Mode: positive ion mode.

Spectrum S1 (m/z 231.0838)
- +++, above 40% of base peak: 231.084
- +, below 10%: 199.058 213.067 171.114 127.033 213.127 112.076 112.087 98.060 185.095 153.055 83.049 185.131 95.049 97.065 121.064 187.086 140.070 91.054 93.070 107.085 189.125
Small ions: 112.087 C5H10N3+, 112.076 C6H10NO+, 107.085 C8H11+, 98.060 C5H8NO+, 95.049 C6H7O+, 93.070 C7H9+, 91.054 C7H7+. No formula scored well. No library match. RT 1.0 min.

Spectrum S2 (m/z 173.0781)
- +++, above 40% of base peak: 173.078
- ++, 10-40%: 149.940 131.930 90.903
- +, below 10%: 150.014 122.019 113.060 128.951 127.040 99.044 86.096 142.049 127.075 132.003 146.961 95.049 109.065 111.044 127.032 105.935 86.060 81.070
Small ions: 142.049 C6H8NO3+, 99.044 C5H7O2+. No formula scored well. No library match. RT 1.0 min.

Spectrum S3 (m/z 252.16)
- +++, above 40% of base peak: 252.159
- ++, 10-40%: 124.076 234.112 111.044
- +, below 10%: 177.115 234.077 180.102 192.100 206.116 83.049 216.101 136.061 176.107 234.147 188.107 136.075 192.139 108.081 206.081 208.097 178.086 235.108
Small ions: 136.075 C8H10NO+, 124.076 C7H10NO+, 111.044 C6H7O2+, 108.081 C7H10N+, 83.049 C5H7O+. No formula scored well. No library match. RT 1.0 min.

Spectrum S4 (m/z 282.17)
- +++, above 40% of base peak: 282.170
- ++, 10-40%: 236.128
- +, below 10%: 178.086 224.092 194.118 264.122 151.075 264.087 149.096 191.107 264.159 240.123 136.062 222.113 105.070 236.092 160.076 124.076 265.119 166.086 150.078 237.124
Small ions: 151.075 C9H11O2+, 149.096 C10H13O+, 124.076 C7H10NO+, 105.070 C8H9+. No formula scored well. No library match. RT 1.0 min.

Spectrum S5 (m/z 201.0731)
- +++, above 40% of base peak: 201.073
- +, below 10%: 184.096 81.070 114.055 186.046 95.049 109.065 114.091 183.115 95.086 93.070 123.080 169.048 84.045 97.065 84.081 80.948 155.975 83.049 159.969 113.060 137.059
Small ions: 84.045 C4H6NO+. Often a marker: 84.045 (glutamate or glutamine fragment); isomers are possible. No formula scored well. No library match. RT 1.0 min.

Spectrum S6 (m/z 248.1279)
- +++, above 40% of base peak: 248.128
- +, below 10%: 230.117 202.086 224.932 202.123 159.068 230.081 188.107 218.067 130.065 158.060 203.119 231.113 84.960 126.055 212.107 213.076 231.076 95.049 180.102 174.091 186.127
Small ions: 130.065 C9H8N+, 126.055 C6H8NO2+, 95.049 C6H7O+. Often a marker: 130.065 (indole methylene); isomers are possible. No formula scored well. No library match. RT 1.0 min.

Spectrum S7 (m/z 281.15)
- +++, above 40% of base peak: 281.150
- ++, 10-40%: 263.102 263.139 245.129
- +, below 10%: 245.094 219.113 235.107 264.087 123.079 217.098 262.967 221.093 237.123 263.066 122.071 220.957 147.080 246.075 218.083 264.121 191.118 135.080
Small ions: 135.080 C9H11O+, 122.071 C6H8N3+. No formula scored well. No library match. RT 1.1 min.

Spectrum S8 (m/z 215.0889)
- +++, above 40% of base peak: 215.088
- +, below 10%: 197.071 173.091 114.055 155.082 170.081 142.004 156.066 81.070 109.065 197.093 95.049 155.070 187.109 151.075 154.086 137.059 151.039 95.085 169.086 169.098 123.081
Small ions: 173.091 C7H13N2O3+, 170.081 C8H12NO3+, 156.066 C7H10NO3+, 155.082 C7H11N2O2+. No formula scored well. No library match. RT 1.0 min.
